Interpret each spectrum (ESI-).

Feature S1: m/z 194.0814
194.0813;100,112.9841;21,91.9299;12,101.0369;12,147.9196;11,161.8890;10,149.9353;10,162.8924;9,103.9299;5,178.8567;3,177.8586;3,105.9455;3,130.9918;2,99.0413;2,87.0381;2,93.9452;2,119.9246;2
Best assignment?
Likely inorganic or metal-containing ion. A better scan would help confirm this. The spectrum may be mixed. It comes off at 36.4 min. CE 21.5.

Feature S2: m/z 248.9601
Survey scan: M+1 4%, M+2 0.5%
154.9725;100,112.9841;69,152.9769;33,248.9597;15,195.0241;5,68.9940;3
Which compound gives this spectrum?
Likely inorganic or metal-containing ion. It comes off at 36.4 min. CE 21.5.

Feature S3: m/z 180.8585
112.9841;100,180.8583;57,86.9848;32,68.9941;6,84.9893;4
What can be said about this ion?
Likely inorganic or metal-containing ion. The spectrum may be mixed. It comes off at 36.4 min. CE 21.5.

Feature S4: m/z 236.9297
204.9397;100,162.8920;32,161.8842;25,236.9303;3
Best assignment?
Likely inorganic or metal-containing ion. It comes off at 36.4 min. CE 21.5.

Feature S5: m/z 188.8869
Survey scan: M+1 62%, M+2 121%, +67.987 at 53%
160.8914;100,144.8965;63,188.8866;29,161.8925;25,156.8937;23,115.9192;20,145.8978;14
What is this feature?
Likely inorganic or metal-containing ion. It comes off at 36.5 min. CE 21.5.

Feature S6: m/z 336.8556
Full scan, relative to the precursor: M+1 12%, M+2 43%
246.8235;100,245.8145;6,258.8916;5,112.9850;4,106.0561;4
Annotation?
Likely inorganic or metal-containing ion. A better scan would help confirm this. It comes off at 36.5 min. CE 21.5.

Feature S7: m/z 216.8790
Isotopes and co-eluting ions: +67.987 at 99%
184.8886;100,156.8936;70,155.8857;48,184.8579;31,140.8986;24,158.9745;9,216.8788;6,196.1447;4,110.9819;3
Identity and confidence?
Likely inorganic or metal-containing ion. It comes off at 36.5 min. CE 21.5.

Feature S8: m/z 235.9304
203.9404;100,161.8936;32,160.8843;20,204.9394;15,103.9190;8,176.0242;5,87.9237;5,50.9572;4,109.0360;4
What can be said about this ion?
Likely inorganic or metal-containing ion. It comes off at 36.5 min. CE 21.5.

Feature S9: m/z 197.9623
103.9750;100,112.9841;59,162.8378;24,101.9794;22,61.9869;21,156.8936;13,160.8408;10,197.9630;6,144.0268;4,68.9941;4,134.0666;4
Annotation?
Likely inorganic or metal-containing ion. It comes off at 36.5 min. CE 21.5.

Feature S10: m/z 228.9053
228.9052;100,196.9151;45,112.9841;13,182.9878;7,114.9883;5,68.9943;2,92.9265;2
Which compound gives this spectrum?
Likely inorganic or metal-containing ion. It comes off at 36.5 min. CE 21.5.

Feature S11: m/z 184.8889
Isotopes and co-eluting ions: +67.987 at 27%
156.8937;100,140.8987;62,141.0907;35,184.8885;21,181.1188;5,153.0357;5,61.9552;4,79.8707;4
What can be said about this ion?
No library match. No formula scored well. Mass differences fit CO to 156.8937, CO2 to 140.8987. It comes off at 36.5 min. CE 21.5.

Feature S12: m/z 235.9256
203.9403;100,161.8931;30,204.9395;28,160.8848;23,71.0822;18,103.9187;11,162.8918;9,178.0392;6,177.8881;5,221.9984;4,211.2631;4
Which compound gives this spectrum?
Likely inorganic or metal-containing ion. The spectrum may be mixed. It comes off at 36.5 min. CE 21.5.

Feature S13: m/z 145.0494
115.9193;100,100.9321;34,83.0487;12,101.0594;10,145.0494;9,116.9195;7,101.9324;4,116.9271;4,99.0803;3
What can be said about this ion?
Likely inorganic or metal-containing ion. The spectrum may be mixed. It comes off at 36.5 min. CE 21.5.

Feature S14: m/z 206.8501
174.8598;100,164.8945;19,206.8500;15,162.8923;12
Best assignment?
Likely inorganic or metal-containing ion. It comes off at 36.5 min. CE 21.5.

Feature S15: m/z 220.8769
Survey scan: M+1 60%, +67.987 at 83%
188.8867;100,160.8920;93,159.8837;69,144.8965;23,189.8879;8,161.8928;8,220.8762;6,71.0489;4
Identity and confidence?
Likely inorganic or metal-containing ion. It comes off at 36.5 min. CE 21.5.

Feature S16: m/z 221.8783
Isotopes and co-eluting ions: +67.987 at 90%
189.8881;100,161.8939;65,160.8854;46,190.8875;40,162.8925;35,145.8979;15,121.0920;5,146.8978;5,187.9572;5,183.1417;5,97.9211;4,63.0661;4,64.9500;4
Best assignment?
Likely inorganic or metal-containing ion. It comes off at 36.5 min. CE 21.5.

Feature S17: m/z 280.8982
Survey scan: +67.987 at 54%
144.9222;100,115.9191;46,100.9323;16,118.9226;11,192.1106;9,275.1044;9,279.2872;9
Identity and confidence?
Likely inorganic or metal-containing ion. It comes off at 36.5 min. CE 21.5.

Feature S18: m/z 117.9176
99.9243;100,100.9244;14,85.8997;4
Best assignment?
Likely inorganic or metal-containing ion. A better scan would help confirm this. The spectrum may be mixed. It comes off at 36.5 min. CE 21.5.

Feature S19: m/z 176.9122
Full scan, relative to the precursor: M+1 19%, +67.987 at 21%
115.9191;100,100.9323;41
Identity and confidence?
Likely inorganic or metal-containing ion. A better scan would help confirm this. It comes off at 36.5 min. CE 21.5.

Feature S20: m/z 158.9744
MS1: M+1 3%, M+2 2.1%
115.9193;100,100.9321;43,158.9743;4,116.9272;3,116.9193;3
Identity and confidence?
Likely inorganic or metal-containing ion. It comes off at 36.6 min. CE 21.5.

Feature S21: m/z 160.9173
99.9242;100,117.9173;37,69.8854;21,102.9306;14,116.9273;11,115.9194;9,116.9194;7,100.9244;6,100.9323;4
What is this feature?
Likely inorganic or metal-containing ion. The spectrum may be mixed. It comes off at 36.6 min. CE 21.5.

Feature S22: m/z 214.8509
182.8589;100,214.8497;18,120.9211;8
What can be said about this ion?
Likely inorganic or metal-containing ion. A better scan would help confirm this. The spectrum may be mixed. It comes off at 36.6 min. CE 21.5.

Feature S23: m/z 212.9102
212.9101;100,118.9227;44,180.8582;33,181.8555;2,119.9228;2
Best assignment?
Likely inorganic or metal-containing ion. It comes off at 36.6 min. CE 21.5.

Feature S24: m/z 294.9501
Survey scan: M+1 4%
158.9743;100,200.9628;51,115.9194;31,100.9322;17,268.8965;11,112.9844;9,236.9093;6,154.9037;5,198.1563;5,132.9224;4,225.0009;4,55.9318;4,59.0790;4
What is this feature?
Likely inorganic or metal-containing ion. It comes off at 36.6 min. CE 21.5.

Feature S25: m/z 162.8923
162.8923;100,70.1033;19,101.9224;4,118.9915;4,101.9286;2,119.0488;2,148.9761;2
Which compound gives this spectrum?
Likely inorganic or metal-containing ion. A better scan would help confirm this. It comes off at 36.6 min. CE 21.5.

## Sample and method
Organism: Solanum lycopersicum
MS platform: Thermo Q Exactive Plus Orbitrap
Preparation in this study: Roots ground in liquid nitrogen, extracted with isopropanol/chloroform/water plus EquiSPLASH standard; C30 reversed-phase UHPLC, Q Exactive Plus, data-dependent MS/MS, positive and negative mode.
Treatment: control (no waterlogging)
Extract: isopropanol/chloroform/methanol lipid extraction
Strain: Moneymaker
Method: C30 reversed phase, negative mode
Material: roots
Title: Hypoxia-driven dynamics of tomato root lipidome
